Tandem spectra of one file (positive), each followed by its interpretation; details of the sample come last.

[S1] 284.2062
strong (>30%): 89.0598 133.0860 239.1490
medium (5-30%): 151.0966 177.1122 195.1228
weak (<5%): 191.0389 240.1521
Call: [M+NH4]+ of C12H26O6; best candidate, uncertain: 3,6,9,12,15-Pentaoxaheptadecan-1-ol, CCOCCOCCOCCOCCOCCO. Class: Organooxygen compounds. RT 35 s.
Candidates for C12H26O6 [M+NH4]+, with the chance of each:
- 3,6,9,12,15-Pentaoxaheptadecan-1-ol, CCOCCOCCOCCOCCOCCO, p=0.55
- not listed, p=0.45
Peak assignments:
- m/z 239.1490 C10H23O6+ (loss of C2H7N)
- m/z 195.1228 C8H19O5+ (loss of C4H11NO)
- m/z 151.0966 C6H15O4+
- m/z 89.0598 C4H9O2+

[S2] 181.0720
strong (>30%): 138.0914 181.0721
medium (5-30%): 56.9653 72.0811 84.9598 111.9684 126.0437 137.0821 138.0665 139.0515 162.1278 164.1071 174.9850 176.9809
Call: Likely formula C7H8N4O2 ([M+H]+, ion C7H9N4O2+). RT 35 s.

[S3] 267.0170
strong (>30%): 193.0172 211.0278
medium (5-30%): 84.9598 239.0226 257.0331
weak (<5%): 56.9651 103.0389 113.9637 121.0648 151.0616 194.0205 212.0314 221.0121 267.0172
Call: Reads as metal adduct ion. RT 40 s.

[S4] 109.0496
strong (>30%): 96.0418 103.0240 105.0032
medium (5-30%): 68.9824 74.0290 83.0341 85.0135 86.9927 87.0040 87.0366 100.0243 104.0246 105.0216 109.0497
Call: Probably not a sample metabolite as such: magnesium adduct ion, MgC5H9O+. RT 30 s.

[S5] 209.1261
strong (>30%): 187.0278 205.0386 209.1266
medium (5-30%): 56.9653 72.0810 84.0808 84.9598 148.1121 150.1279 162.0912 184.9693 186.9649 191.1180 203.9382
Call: The ion is C9H18N2NaO2+. This ion alone may not settle the call. Much of the strong signal is not assigned to this ion. RT 41 s.

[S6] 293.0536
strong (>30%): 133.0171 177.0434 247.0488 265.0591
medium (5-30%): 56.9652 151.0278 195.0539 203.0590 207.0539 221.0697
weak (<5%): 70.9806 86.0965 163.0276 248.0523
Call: Probably not a sample metabolite as such: calcium adduct ion, CaC9H17O8+. RT 31 s.

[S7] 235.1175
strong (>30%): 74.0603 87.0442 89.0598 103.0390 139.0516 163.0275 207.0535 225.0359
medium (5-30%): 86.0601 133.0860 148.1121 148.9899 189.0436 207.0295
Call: Mass differences fit C6H10O4 to 89.0598. Low-mass fragments fit 103.0390 C4H7O3+, 89.0598 C4H9O2+, 87.0442 C4H7O2+, 86.0601 C4H8NO+, 74.0603 C3H8NO+. Possible markers: 89.0598 (polyethylene glycol unit). No formula scored well. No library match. RT 34 s.

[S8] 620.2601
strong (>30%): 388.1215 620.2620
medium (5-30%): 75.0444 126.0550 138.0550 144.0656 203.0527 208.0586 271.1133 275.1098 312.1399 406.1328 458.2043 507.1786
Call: Low-mass fragments fit 144.0656 C6H10NO3+, 138.0550 C7H8NO2+, 126.0550 C6H8NO2+, 75.0444 C3H7O2+. No formula scored well. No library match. RT 31 s.

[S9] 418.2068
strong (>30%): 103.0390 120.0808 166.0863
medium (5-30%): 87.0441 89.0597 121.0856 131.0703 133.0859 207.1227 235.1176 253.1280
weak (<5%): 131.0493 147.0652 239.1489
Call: Tentative formulas, best first: C19H32NO9+ 0.88. If right, neutral C19H28O9, [M+NH4]+. Under C19H32NO9+: peaks explained: 253.1280 C10H21O7+, 239.1489 C10H23O6+, 235.1176 C10H19O6+, 207.1227 C9H19O5+, 166.0863 C9H12NO2+, 147.0652 C6H11O4+, 131.0703 C6H11O3+, 103.0390 C4H7O3+, 89.0597 C4H9O2+, 87.0441 C4H7O2+. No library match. RT 29 s.

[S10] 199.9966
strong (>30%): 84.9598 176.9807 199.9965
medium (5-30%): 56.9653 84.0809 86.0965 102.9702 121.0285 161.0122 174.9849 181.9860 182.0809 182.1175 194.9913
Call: Reads as inorganic or metal-containing ion. RT 41 s.

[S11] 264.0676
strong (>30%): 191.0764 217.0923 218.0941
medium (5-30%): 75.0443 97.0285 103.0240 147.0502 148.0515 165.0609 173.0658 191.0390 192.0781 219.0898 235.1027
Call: Low-mass fragments fit 97.0285 C5H5O2+, 75.0443 C3H7O2+. No formula scored well. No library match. RT 32 s.

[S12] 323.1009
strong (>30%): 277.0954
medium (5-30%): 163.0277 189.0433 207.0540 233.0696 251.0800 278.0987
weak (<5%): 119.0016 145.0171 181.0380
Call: Reads as metal adduct ion. RT 36 s.

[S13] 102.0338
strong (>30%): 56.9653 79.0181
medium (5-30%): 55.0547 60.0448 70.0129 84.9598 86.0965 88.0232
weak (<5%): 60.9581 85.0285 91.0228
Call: No formula scored well. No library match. RT 36 s.

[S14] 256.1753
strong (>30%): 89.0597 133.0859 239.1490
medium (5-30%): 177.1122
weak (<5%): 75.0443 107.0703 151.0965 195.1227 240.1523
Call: [M+NH4]+ of C10H22O6; probably pentaethylene glycol, OCCOCCOCCOCCOCCO or a near isomer. Class: Organooxygen compounds. RT 34 s.
Candidates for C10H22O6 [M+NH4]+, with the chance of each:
- pentaethylene glycol, OCCOCCOCCOCCOCCO, p=0.46
- not listed, p=0.54
Peak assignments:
- m/z 239.1490 C10H23O6+ (loss of NH3)
- m/z 177.1122 C8H17O4+ (loss of C2H9NO2)
- m/z 151.0965 C6H15O4+
- m/z 89.0597 C4H9O2+

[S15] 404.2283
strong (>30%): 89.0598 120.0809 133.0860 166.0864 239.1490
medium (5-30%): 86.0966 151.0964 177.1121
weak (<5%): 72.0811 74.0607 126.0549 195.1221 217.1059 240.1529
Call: Tentative formulas, best first: C19H34NO8+ 0.66. Under C19H34NO8+: main product ions: 239.1490 C10H23O6+, 195.1221 C8H19O5+, 177.1121 C8H17O4+, 166.0864 C9H12NO2+, 151.0964 C6H15O4+, 89.0598 C4H9O2+. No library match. RT 34 s.

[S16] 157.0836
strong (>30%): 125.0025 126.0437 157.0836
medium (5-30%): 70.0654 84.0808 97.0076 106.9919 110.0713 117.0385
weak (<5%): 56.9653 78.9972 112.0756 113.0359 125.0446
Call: Low-mass fragments fit 112.0756 C6H10NO+, 110.0713 C5H8N3+, 84.0808 C5H10N+. Possible markers: 110.0713 (histidine immonium). No formula scored well. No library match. RT 33 s.

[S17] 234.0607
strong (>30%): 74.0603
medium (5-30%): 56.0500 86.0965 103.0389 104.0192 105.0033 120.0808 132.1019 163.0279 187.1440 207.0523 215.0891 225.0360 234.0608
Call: Low-mass fragments fit 103.0389 C4H7O3+, 74.0603 C3H8NO+, 56.0500 C3H6N+. Tentative formulas, best first: C8H12NO7+ 0.11. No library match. RT 31 s.

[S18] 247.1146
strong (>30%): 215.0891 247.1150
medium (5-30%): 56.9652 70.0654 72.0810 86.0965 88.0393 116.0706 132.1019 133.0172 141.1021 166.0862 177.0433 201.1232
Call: Mass differences fit CH4O to 215.0891. Low-mass fragments fit 141.1021 C7H13N2O+, 116.0706 C5H10NO2+, 88.0393 C3H6NO2+, 86.0965 C5H12N+. No formula scored well. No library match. RT 30 s.

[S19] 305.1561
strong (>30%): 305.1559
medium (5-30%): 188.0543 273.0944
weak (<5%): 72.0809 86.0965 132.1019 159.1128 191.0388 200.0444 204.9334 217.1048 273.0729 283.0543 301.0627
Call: Low-mass fragments fit 86.0965 C5H12N+, 72.0809 C4H10N+. No formula scored well. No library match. RT 39 s.

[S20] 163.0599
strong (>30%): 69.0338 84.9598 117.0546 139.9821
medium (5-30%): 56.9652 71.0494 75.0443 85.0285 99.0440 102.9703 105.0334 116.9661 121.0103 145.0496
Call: The ion is C6H11O5+. Much of the strong signal is not assigned to this ion. RT 42 s.

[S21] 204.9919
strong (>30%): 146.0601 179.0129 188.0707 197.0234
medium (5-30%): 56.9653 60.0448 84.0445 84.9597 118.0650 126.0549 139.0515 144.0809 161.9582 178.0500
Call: No formula scored well. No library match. RT 40 s.

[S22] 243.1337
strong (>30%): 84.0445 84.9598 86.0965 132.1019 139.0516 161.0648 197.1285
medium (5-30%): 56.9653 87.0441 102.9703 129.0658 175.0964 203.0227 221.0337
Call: Likely formula C11H18N2O4 ([M+H]+, ion C11H19N2O4+). RT 39 s.
Peak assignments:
- m/z 197.1285 C10H17N2O2+ (loss of CH2O2)
- m/z 175.0964 C8H15O4+ (loss of C3H4N2)
- m/z 132.1019 C6H14NO2+
- m/z 129.0658 C5H9N2O2+
- m/z 87.0441 C4H7O2+
- m/z 86.0965 C5H12N+
- m/z 84.0445 C4H6NO+

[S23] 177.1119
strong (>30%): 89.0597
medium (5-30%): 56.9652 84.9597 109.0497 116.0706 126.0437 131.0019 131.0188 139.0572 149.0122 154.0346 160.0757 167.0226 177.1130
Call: The ion is C8H17O4+. Much of the strong signal is not assigned to this ion. RT 29 s.

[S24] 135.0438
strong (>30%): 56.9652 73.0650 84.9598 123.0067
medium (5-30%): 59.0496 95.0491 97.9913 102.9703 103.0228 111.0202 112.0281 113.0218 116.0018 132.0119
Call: Best ion formula, uncertain: C8H7O2+. A better scan would help confirm this. Much of the strong signal is not assigned to this ion. RT 43 s.

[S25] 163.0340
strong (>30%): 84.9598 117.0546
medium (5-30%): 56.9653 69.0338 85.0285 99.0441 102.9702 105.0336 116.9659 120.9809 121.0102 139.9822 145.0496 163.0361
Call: Low-mass fragments fit 85.0285 C4H5O2+. No formula scored well. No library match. RT 42 s.

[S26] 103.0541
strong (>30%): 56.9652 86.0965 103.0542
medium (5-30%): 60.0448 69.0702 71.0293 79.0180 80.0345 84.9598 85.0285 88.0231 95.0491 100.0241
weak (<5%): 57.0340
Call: No formula scored well. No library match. RT 30 s.

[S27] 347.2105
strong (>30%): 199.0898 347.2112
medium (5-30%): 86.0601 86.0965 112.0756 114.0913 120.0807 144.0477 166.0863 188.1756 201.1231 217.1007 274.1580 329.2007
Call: Mass differences fit H2O to 329.2007. Tentative formulas, best first: C15H31N4O3S+ 0.83. If right, neutral C15H30N4O3S, [M+H]+. Under C15H31N4O3S+: peaks explained: 329.2007 C15H29N4O2S+, 274.1580 C12H24N3O2S+, 217.1007 C9H17N2O2S+, 201.1231 C9H17N2O3+, 199.0898 C9H15N2OS+, 188.1756 C9H22N3O+, 166.0863 C9H12NO2+, 144.0477 C6H10NOS+, 120.0807 C8H10N+, 114.0913 C6H12NO+, 112.0756 C6H10NO+, 86.0965 C5H12N+, 86.0601 C4H8NO+. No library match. RT 29 s.

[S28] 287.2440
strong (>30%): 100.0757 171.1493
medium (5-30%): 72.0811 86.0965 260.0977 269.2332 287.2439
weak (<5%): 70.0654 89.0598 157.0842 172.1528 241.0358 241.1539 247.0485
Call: [M+H]+ of C14H30N4O2, probably N1,N12-Diacetylspermine, CC(=O)NCCCNCCCCNCCCNC(C)=O. Class: Carboximidic acids and derivatives. RT 34 s.
Candidates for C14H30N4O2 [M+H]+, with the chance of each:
- N1,N12-Diacetylspermine, CC(=O)NCCCNCCCCNCCCNC(C)=O, p=0.72
- not listed, p=0.28
Peak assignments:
- m/z 287.2439 precursor
- m/z 269.2332 C14H29N4O+ (loss of H2O)
- m/z 171.1493 C9H19N2O+ (*CCCCNCCCNC(C)=O)
- m/z 100.0757 C5H10NO+ (*CCCNC(C)=O)
- m/z 86.0965 C5H12N+
- m/z 72.0811 C4H10N+
- m/z 70.0654 C4H8N+

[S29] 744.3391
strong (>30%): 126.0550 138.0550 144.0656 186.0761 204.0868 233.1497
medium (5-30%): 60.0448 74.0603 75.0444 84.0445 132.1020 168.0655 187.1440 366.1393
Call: Low-mass fragments fit 168.0655 C8H10NO3+, 144.0656 C6H10NO3+, 138.0550 C7H8NO2+, 132.1020 C6H14NO2+, 126.0550 C6H8NO2+, 84.0445 C4H6NO+, 75.0444 C3H7O2+, 74.0603 C3H8NO+, 60.0448 C2H6NO+. Possible markers: 84.0445 (glutamate or glutamine fragment). Tentative formulas, best first: C30H54N3O18+ 0.22. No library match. RT 32 s.

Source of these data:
Sample origin: Homo sapiens
Mass spectrometer: Q Exactive
Study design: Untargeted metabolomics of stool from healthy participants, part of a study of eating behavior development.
Material: stool
Method: C18 RP-UHPLC, Q Exactive, positive mode
Clinical group: healthy
Extract: ethanol-water (9:1)
Data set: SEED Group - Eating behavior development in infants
